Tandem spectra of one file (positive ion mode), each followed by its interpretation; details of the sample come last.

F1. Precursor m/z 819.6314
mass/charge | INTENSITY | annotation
57.0695 | 87 | C4H9+
71.0724 | 83 | 
86.0956 | 542 | C5H12N+
124.9992 | 82 | 
146.9808 | 338 | C2H5NaO4P+
184.0723 | 1000 | 
185.0753 | 180 | 
186.0773 | 98 | 
636.5648 | 242 | 
760.5491 | 91 | 
Interpretation: Best ion formula, uncertain: C46H89N2NaO6P+. This ion alone may not settle the call. Estimated probability 0.89. tR 16.1 min.

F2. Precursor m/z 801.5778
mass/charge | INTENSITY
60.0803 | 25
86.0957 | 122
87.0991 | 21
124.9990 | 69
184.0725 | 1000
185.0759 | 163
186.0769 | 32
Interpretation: Best ion formula, uncertain: C44H83NO9P+. Class: Glycerophospholipids. The selected precursor is its M+1 isotope peak. Estimated probability 0.86. tR 14.8 min.

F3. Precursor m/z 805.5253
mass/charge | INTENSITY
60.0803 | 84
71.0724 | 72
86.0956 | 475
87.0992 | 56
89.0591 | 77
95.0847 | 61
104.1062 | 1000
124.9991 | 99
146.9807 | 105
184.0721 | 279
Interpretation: By mass alone: 104.1062 C5H14NO+, 95.0847 C7H11+, 89.0591 C4H9O2+, 86.0956 C5H12N+, 60.0803 C3H10N+. Possible markers: 104.1062 (choline). tR 13.7 min.

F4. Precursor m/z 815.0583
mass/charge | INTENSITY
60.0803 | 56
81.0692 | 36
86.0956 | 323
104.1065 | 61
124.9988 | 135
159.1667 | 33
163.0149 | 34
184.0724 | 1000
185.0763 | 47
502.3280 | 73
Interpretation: By mass alone: 104.1065 C5H14NO+, 86.0956 C5H12N+, 60.0803 C3H10N+. tR 15.4 min.

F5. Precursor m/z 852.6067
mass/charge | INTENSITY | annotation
71.0723 | 23 | 
86.0956 | 147 | C5H12N+
124.9988 | 81 | C2H6O4P+
184.0723 | 1000 | C5H15NO4P+
185.0756 | 130 | 
Interpretation: Likely the lipid PC 40:5;O (C48H86NO9P, [M+H]+). Estimated probability 0.73. tR 15.7 min.

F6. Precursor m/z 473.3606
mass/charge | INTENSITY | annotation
57.0694 | 264 | C4H9+
67.0537 | 140 | C5H7+
69.0692 | 150 | C5H9+
71.0849 | 193 | C5H11+
81.0691 | 192 | C6H9+
95.0846 | 205 | C7H11+
146.9807 | 1000 | 
327.2880 | 471 | C20H39O3+
437.3398 | 133 | 
473.3578 | 792 | C30H49O4+ precursor
Interpretation: Ion formula C30H49O4+; adduct and structure open. Estimated probability 1.00. tR 13.4 min.

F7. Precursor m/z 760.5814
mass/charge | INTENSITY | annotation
60.0802 | 35 | 
86.0956 | 141 | C5H12N+
87.0990 | 29 | 
124.9989 | 88 | C2H6O4P+
146.9808 | 50 | 
184.0724 | 1000 | C5H15NO4P+
185.0757 | 270 | 
186.0768 | 107 | 
638.4844 | 57 | 
Interpretation: Tentatively PE-NMe(20:1(11Z)/16:0), CCCCCCCCC=CCCCCCCCCCC(=O)OCC(COP(=O)(O)OCCNC)OC(=O)CCCCCCCCCCCCCCC or a related isomer (C42H82NO8P, [M+H]+). Class: Glycerophospholipids. Estimated probability 0.51. tR 14.8 min.

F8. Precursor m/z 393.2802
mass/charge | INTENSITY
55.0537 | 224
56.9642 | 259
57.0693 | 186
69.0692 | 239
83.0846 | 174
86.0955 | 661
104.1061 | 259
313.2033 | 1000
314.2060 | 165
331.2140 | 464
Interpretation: By mass alone: 104.1061 C5H14NO+, 86.0955 C5H12N+, 83.0846 C6H11+, 69.0692 C5H9+, 57.0693 C4H9+, 55.0537 C4H7+. Possible markers: 104.1061 (choline). tR 16.1 min.

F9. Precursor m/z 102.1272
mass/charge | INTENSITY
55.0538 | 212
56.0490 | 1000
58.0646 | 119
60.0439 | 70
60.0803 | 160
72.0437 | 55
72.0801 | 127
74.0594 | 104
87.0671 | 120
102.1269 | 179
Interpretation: Ion C6H16N+, likely [M+H]+ of C6H15N; structure open. tR 14.2 min.

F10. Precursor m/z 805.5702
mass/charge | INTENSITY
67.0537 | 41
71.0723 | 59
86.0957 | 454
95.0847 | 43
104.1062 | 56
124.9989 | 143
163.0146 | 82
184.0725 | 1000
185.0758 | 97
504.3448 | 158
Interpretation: By mass alone: 104.1062 C5H14NO+, 86.0957 C5H12N+. tR 15.0 min.

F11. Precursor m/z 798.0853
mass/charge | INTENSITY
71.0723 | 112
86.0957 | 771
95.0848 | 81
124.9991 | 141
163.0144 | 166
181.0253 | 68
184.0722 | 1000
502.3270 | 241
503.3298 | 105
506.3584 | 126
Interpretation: By mass alone: 95.0848 C7H11+, 86.0957 C5H12N+. tR 15.3 min.

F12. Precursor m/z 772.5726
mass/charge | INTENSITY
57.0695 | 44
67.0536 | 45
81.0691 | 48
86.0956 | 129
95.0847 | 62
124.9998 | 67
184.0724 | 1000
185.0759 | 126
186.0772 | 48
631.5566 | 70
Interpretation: Best ion formula, uncertain: C43H81NO8P+. The selected precursor is its M+2 isotope peak. Estimated probability 0.61. tR 16.3 min.

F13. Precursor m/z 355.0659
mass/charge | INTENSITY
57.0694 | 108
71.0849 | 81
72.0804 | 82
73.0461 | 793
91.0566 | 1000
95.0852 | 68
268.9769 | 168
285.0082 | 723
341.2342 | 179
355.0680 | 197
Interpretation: Reads as metal adduct ion. Estimated probability 0.97. tR 15.8 min.

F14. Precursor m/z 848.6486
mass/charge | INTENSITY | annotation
60.0804 | 40 | 
71.0724 | 64 | 
86.0958 | 454 | C5H12N+
124.9990 | 93 | C2H6O4P+
146.9808 | 208 | 
184.0723 | 1000 | C5H15NO4P+
341.3036 | 45 | C21H41O3+
665.5070 | 347 | C39H72NO5P+•
666.5115 | 37 | 
789.4978 | 81 | 
Interpretation: Ion C50H91NO7P+, likely [M+H]+ of C50H90NO7P; structure open. Estimated probability 0.84. tR 16.0 min.

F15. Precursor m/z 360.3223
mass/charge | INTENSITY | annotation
57.0697 | 109 | C4H9+
71.0848 | 62 | C5H11+
345.9760 | 132 | 
360.3223 | 1000 | C22H43NNaO+ precursor
Interpretation: Ion formula C22H43NNaO+; adduct and structure open. This ion alone may not settle the call. Estimated probability 0.97. tR 14.8 min.

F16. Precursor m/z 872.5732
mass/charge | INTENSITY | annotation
57.0695 | 105 | C4H9+
67.0538 | 85 | C5H7+
71.0724 | 149 | 
86.0956 | 1000 | C5H12N+
91.0536 | 88 | C7H7+
146.9807 | 778 | C2H5NaO4P+
184.0723 | 283 | 
216.9778 | 84 | 
689.5089 | 947 | C45H69O5+
813.4921 | 137 | 
Interpretation: A weak lead: PC 40:6;O, C48H84NO9P, [M+Na]+. Estimated probability 0.60. tR 15.5 min.

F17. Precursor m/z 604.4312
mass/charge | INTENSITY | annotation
57.0694 | 47 | C4H9+
69.0692 | 29 | 
71.0848 | 40 | C5H11+
81.0691 | 26 | 
89.0588 | 70 | 
95.0847 | 29 | 
252.2673 | 109 | C17H34N+
264.2673 | 1000 | C18H34N+
282.2780 | 145 | 
345.2096 | 57 | 
Interpretation: Best ion formula, uncertain: C32H63NO7P+. This ion alone may not settle the call. Estimated probability 0.80. tR 14.2 min.

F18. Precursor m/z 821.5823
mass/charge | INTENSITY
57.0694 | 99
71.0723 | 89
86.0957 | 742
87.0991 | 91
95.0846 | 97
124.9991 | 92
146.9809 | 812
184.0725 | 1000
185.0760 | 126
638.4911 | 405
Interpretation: By mass alone: 95.0846 C7H11+, 86.0957 C5H12N+, 57.0694 C4H9+. tR 14.9 min.

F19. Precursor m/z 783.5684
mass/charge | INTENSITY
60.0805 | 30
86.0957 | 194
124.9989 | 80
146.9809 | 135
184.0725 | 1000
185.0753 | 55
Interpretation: Best ion formula, uncertain: C42H82NNaO8P+. The selected precursor is its M+1 isotope peak. Estimated probability 0.69. tR 14.2 min.

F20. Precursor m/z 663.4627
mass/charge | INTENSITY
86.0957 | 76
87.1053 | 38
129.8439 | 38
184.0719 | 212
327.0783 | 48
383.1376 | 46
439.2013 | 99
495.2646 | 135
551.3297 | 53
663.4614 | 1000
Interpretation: By mass alone: 86.0957 C5H12N+. tR 13.5 min.

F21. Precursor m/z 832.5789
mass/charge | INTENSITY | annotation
67.0537 | 55 | C5H7+
71.0723 | 72 | 
86.0956 | 459 | C5H12N+
104.1062 | 111 | C5H14NO+
124.9989 | 77 | C2H6O4P+
146.9808 | 55 | 
184.0724 | 1000 | C5H15NO4P+
264.2679 | 123 | 
390.3728 | 61 | 
612.6074 | 99 | 
Interpretation: Likely the lipid PC 40:7 (C48H82NO8P, [M+H]+). Estimated probability 0.88. tR 15.9 min.

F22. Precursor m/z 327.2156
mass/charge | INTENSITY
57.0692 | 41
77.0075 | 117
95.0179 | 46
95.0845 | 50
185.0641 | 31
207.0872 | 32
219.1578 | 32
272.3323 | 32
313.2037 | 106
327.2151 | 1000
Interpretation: By mass alone: 95.0845 C7H11+, 57.0692 C4H9+. tR 15.2 min.

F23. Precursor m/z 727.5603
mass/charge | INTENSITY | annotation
81.0690 | 80 | C6H9+
93.0689 | 61 | C7H9+
95.0845 | 101 | C7H11+
120.9651 | 64 | 
184.0721 | 62 | 
191.0665 | 81 | C9H12NaO3+
323.1965 | 81 | C20H28NaO2+
341.2073 | 613 | 
359.2181 | 1000 | C22H31O4+
727.5619 | 571 | C47H76NaO4+ precursor
Interpretation: A weak lead: CE 20:4;O2, C47H76O4, [M+Na]+. Estimated probability 0.55. tR 13.5 min.

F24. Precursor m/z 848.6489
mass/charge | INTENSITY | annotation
60.0804 | 33 | 
71.0724 | 29 | 
86.0958 | 255 | C5H12N+
124.9990 | 83 | C2H6O4P+
146.9809 | 82 | 
184.0724 | 1000 | C5H15NO4P+
665.5090 | 156 | C39H72NO5P+•
789.5006 | 29 | 
Interpretation: Ion C50H91NO7P+, likely [M+H]+ of C50H90NO7P; structure open. Estimated probability 0.86. tR 15.6 min.

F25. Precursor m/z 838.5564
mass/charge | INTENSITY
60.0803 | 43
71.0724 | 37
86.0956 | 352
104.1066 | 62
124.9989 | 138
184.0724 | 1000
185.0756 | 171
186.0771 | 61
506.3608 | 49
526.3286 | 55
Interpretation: By mass alone: 104.1066 C5H14NO+, 86.0956 C5H12N+. tR 15.2 min.

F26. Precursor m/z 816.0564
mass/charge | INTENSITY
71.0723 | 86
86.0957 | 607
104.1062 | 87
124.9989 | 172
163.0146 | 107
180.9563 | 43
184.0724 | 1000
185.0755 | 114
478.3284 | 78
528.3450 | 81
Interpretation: By mass alone: 104.1062 C5H14NO+, 86.0957 C5H12N+. tR 13.8 min.

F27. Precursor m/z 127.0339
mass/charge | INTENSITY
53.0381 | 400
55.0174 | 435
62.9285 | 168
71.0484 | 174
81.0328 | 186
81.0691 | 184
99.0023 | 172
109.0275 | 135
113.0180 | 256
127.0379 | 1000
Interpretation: Losses from the precursor: C2H4 to 99.0023. By mass alone: 71.0484 C4H7O+, 53.0381 C4H5+. tR 13.9 min.

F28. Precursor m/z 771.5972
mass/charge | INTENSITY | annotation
60.0802 | 42 | C3H10N+
86.0956 | 172 | C5H12N+
87.0990 | 50 | 
124.9990 | 99 | C2H6O4P+
184.0724 | 1000 | C5H15NO4P+
185.0757 | 332 | 
186.0769 | 223 | 
187.0795 | 34 | 
Interpretation: Best ion formula, uncertain: C43H84N2O7P+. This ion alone may not settle the call. Estimated probability 0.56. tR 14.3 min.

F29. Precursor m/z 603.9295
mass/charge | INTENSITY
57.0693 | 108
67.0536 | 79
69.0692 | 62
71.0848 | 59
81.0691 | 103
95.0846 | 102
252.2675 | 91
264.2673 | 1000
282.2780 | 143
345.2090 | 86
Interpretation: By mass alone: 95.0846 C7H11+, 81.0691 C6H9+, 71.0848 C5H11+, 69.0692 C5H9+, 67.0536 C5H7+, 57.0693 C4H9+. tR 14.2 min.

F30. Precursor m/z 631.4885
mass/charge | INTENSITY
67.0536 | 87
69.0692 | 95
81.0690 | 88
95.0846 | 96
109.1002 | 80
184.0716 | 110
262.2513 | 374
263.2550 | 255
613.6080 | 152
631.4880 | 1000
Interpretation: By mass alone: 109.1002 C8H13+, 95.0846 C7H11+, 81.0690 C6H9+, 69.0692 C5H9+, 67.0536 C5H7+. tR 16.0 min.

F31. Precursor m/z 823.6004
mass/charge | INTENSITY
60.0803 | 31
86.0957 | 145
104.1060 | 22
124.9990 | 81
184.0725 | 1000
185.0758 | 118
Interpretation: Best ion formula, uncertain: C47H85NO8P+. tR 14.3 min.

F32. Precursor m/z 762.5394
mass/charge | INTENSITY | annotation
60.0803 | 30 | 
86.0957 | 144 | C5H12N+
87.0991 | 23 | 
124.9989 | 80 | C2H6O4P+
146.9807 | 23 | 
184.0724 | 1000 | C5H15NO4P+
185.0758 | 253 | 
186.0769 | 100 | 
638.4833 | 33 | 
Interpretation: Best ion formula, uncertain: C44H77NO7P+. Estimated probability 0.64. tR 14.8 min.

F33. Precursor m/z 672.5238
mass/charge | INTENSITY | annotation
89.0589 | 1000 | C4H9O2+
133.0850 | 610 | C6H13O3+
142.9108 | 65 | 
177.1115 | 169 | C8H17O4+
184.0721 | 195 | C9H12O4+•
199.7940 | 63 | 
216.1316 | 58 | 
462.0395 | 61 | 
Interpretation: Ion C34H74NO11+, likely [M+NH4]+ of C34H70O11; structure open. Class: Organooxygen compounds. Estimated probability 0.88. tR 13.8 min.
Possible structures for C34H70O11 [M+NH4]+ (probability): CCCCCCCCCCCCCCOCCOCCOCCOCCOCCOCCOCCOCCOCCOCCO (0.28); CCCCCCCCCCCCC(C)OCCOCCOCCOCCOCCOCCOCCOCCOCCOCCO (in silico) (0.05); something else (0.67)

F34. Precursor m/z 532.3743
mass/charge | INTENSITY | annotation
60.0802 | 41 | C3H10N+
86.0956 | 135 | C5H12N+
104.1062 | 1000 | C5H14NO+
124.9989 | 43 | C2H6O4P+
146.9811 | 30 | 
184.0723 | 167 | C5H15NO4P+
327.2887 | 24 | 
473.2627 | 90 | 
Interpretation: A weak lead: LPC O-20:3, C28H54NO6P, [M+H]+. Estimated probability 0.79. tR 13.5 min.

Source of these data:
Sample origin: Homo sapiens
Mass spectrometer: Orbitrap Fusion Lumos
Sample: group: suite 3 material A; material: plasma (NIST RM 8231 suite); method: C18 HSS T3, positive mode; extract: cold ethanol protein precipitation
Data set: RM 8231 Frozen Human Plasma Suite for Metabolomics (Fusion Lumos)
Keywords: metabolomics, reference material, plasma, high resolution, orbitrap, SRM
